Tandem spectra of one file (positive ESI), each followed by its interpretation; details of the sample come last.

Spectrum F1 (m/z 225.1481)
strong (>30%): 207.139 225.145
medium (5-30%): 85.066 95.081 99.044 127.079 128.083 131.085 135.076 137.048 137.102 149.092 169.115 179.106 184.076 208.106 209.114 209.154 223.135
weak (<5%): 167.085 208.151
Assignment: Mass differences fit H2O to 207.139, C2H6O to 179.106. Ranked ion formulas (unconfirmed): C13H21O3+ (46% of fragment height). The first would be C13H20O3 as [M+H]+. Under C13H21O3+: fragment formulas: 207.139 C13H19O2+, 179.106 C11H15O2+, 131.085 C10H11+, 99.044 C5H7O2+, 85.066 C5H9O+. Retention time: 3.2 min.

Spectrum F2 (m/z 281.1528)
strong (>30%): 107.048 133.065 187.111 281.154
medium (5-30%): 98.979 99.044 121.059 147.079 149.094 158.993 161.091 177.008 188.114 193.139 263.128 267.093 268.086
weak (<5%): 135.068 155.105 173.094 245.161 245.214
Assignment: Tentative composition C19H21O2+. Confidence 0.84. Retention time: 3.2 min.
Annotated peaks: 99.044 = C5H7O2+ (C14H14 lost) | 107.048 = C7H7O+ (C12H14O lost) | 133.065 = C9H9O+ (C10H12O lost) | 147.079 = C10H11O+ (C9H10O lost) | 155.105 = C9H15O2+ (C10H6 lost) | 187.111 = C13H15O+ (C6H6O lost) | 281.154 = C19H21O2+ (precursor)

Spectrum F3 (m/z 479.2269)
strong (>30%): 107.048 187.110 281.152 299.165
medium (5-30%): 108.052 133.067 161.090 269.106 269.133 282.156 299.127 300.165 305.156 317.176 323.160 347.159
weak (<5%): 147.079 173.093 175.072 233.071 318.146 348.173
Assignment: Tentatively OCC1OC(OC(CCc2ccc(O)cc2)CC(O)CCc2ccc(O)cc2)C(O)C(O)C1O or a related isomer (C25H34O9, [M+H]+). Confidence 0.51. Retention time: 3.2 min.
Possible structures for C25H34O9 [M+H]+ (probability): 32% OCC1OC(OC(CCc2ccc(O)cc2)CC(O)CCc2ccc(O)cc2)C(O)C(O)C1O | 4% OCC1OC(OC(CCc2ccc(O)cc2)C(O)CCCc2ccc(O)cc2)C(O)C(O)C1O | 64% something else
Annotated peaks: 107.048 = C7H7O+ | 147.079 = C10H11O+ | 187.110 = C13H15O+ | 281.152 = C19H21O2+ (C6H14O7 lost) | 299.127 = C18H19O4+ (C7H16O5 lost) | 299.165 = C19H23O3+ (C6H12O6 lost) | 317.176 = C19H25O4+ (C6H10O5 lost)

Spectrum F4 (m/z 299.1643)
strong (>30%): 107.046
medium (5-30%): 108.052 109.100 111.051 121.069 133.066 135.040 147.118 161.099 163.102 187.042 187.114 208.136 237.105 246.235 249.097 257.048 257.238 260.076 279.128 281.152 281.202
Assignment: Ion formula C19H23O3+; adduct and structure open. Some main peaks are unassigned, so the spectrum may be mixed. Retention time: 3.2 min.

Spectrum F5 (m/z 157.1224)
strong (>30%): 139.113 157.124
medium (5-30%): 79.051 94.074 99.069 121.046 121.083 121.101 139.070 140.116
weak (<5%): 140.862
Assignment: Likely formula C9H16O2 ([M+H]+, ion C9H17O2+). Confidence 0.89. Retention time: 3.2 min.
Annotated peaks: 121.101 = C9H13+ (2 H2O lost) | 139.113 = C9H15O+ (H2O lost) | 157.124 = C9H17O2+ (precursor)

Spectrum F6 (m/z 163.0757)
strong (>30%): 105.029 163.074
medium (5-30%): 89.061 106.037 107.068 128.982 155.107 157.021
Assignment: Ion formula C10H11O2+; adduct and structure open. A better scan would help confirm this. Retention time: 3.2 min.

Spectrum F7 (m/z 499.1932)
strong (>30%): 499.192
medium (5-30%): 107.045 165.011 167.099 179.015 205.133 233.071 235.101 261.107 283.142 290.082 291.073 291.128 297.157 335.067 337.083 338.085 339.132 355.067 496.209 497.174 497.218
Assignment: Tentative composition C25H32NaO9+. Another ion of the same compound would help confirm this. Retention time: 3.2 min.

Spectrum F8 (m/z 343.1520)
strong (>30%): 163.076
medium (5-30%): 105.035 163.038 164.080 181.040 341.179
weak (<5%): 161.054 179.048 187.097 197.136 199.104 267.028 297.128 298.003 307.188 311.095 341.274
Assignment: Tentatively Di(propylene glycol) dibenzoate, CC(COCC(C)OC(=O)c1ccccc1)OC(=O)c1ccccc1 (C20H22O5, [M+H]+). Confidence 0.54. Retention time: 3.2 min.
Possible structures for C20H22O5 [M+H]+ (probability): 54% Di(propylene glycol) dibenzoate, CC(COCC(C)OC(=O)c1ccccc1)OC(=O)c1ccccc1 | 5% 2-(2-benzoyloxypropoxy)propyl benzoate, CC(COC(=O)c1ccccc1)OCC(C)OC(=O)c1ccccc1 | 41% something else
Annotated peaks: 105.035 = C7H5O+ | 163.038 = C9H7O3+ (C11H16O2 lost) | 163.076 = C10H11O2+ (C10H12O3 lost)

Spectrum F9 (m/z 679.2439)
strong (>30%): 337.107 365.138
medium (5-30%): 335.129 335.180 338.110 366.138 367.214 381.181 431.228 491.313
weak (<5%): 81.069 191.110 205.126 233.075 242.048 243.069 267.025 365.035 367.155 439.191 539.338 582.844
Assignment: Tentative composition C35H35N8O5S+. Confidence 0.57. Retention time: 3.2 min.
Possible structures for C35H34N8O5S [M+H]+ (probability): 29% [C-]#[N+]C(=Cc1cc2c(s1)-c1ccc(N(C)CCOC(=O)NCc3ccc(COc4nc(N)nc5nc[nH]c45)cc3)cc1C2(C)C)C(=O)OC | 11% COC(=O)C(C#N)=Cc1cc2c(s1)-c1ccc(N(C)CCOC(=O)NCc3ccc(COc4nc(N)nc5nc[nH]c45)cc3)cc1C2(C)C | 60% something else
Annotated peaks: 81.069 = C6H9+

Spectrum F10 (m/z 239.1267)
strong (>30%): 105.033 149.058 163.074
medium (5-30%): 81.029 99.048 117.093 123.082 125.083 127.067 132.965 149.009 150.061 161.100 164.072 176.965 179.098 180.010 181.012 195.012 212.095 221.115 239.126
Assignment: Ion formula C13H19O4+; adduct and structure open. A better scan would help confirm this. Some main peaks are unassigned, so the spectrum may be mixed. Retention time: 3.3 min.

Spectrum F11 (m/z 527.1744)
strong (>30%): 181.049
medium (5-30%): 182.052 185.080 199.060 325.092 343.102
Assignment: Tentatively COc1cc(C(=O)OCC2OC(Oc3cc(OC)c(OC)c(OC)c3)C(O)C(O)C2O)cc(OC)c1O or a related isomer (C24H30O13, [M+H]+). Class: Tannins. Confidence 0.53. Retention time: 3.3 min.
Possible structures for C24H30O13 [M+H]+ (probability): 12% COc1cc(C(=O)OCC2OC(Oc3cc(OC)c(OC)c(OC)c3)C(O)C(O)C2O)cc(OC)c1O | 4% COc1cc(OC)c(OC2OC(COC(=O)c3cc(OC)c(O)c(OC)c3)C(O)C(O)C2O)c(OC)c1 (in silico) | 84% something else
Annotated peaks: 181.049 = C9H9O4+ | 185.080 = C9H13O4+ | 199.060 = C9H11O5+ | 325.092 = C15H17O8+ | 343.102 = C15H19O9+ (C9H12O4 lost)

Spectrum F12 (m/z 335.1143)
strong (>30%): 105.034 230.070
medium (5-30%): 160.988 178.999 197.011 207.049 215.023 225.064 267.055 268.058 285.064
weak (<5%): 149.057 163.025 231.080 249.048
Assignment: Likely metal adduct ion. Confidence 0.66. Retention time: 3.3 min.

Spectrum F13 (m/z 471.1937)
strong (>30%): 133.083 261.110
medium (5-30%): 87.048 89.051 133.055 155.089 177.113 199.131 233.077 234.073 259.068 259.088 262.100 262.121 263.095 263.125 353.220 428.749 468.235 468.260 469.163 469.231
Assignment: Likely formula C24H32O8 ([M+Na]+, ion C24H32NaO8+). A better scan would help confirm this. Confidence 0.73. Retention time: 3.4 min.
Annotated peaks: 177.113 = C8H17O4+ | 233.077 = C11H14NaO4+

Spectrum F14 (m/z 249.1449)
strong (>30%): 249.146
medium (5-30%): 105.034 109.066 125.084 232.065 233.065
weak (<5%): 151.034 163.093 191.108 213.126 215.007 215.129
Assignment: Tentative composition C15H21O3+. A better scan would help confirm this. Retention time: 3.4 min.

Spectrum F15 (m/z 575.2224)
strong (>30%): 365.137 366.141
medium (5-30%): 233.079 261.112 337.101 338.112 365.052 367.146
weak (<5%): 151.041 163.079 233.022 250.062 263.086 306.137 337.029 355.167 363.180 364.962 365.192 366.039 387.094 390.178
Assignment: Likely formula C31H36O9 ([M+Na]+, ion C31H36NaO9+). A better scan would help confirm this. Confidence 0.74. Retention time: 3.4 min.
Annotated peaks: 337.029 = C16H10NaO7+ | 337.101 = C18H18NaO5+

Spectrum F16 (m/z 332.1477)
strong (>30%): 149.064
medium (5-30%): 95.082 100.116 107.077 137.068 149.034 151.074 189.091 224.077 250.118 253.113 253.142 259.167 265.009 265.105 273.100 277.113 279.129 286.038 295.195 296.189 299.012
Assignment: Tentative composition C18H22NO5+. Some main peaks are unassigned, so the spectrum may be mixed. Retention time: 3.4 min.

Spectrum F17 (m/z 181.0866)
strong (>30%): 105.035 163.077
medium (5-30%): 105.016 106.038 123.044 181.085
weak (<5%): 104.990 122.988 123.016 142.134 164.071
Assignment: Likely formula C10H12O3 ([M+H]+, ion C10H13O3+). A better scan would help confirm this. Confidence 0.91. Retention time: 3.4 min.
Possible structures for C10H12O3 [M+H]+ (probability): 38% 3-hydroxypropyl benzoate, O=C(OCCCO)c1ccccc1 | 11% 2-hydroxypropyl benzoate, CC(O)COC(=O)c1ccccc1 | 5% 2-phenyl-1,3-dioxan-2-ol, OC1(c2ccccc2)OCCCO1 | 46% something else
Annotated peaks: 105.035 = C7H5O+ (C3H8O2 lost) | 123.044 = C7H7O2+ (C3H6O lost) | 163.077 = C10H11O2+ (H2O lost) | 181.085 = C10H13O3+ (precursor)

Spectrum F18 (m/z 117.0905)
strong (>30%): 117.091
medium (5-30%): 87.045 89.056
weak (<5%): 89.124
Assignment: Likely formula C6H12O2 ([M+H]+, ion C6H13O2+). Retention time: 3.5 min.

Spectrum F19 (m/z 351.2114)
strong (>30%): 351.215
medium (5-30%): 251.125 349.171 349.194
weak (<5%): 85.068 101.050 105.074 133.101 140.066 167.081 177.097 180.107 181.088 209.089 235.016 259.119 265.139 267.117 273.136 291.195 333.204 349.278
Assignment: Tentative composition C18H32NaO5+. Another ion of the same compound would help confirm this. Retention time: 3.5 min.

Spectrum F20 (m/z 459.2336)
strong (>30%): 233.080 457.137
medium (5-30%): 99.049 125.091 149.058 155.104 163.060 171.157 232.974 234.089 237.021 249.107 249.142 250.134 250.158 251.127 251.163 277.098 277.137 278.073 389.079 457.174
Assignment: Tentative composition C26H35O7+. A better scan would help confirm this. Confidence 0.79. Retention time: 3.5 min.
Annotated peaks: 149.058 = C9H9O2+ | 163.060 = C6H11O5+ | 233.080 = C13H13O4+ | 251.127 = C14H19O4+ | 251.163 = C15H23O3+

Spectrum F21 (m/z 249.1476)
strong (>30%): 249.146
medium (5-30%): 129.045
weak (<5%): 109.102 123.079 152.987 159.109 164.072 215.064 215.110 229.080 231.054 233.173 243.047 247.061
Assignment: Tentative composition C15H21O3+. A better scan would help confirm this. Retention time: 3.5 min.

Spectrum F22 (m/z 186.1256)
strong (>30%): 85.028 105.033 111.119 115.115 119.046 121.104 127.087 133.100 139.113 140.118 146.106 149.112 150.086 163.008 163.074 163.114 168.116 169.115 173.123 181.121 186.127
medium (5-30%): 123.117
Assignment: Mass differences fit H2O to 168.116. Low-mass fragments fit 139.113 C9H15O+, 123.117 C9H15+. Retention time: 3.5 min.

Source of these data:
Species: Homo sapiens
Acquired on: maXis
Method: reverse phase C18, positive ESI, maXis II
Treatment: decomposition of donor body outdoors
Clinical group: deceased
Extract: 80% methanol
Material: skin swab
Project: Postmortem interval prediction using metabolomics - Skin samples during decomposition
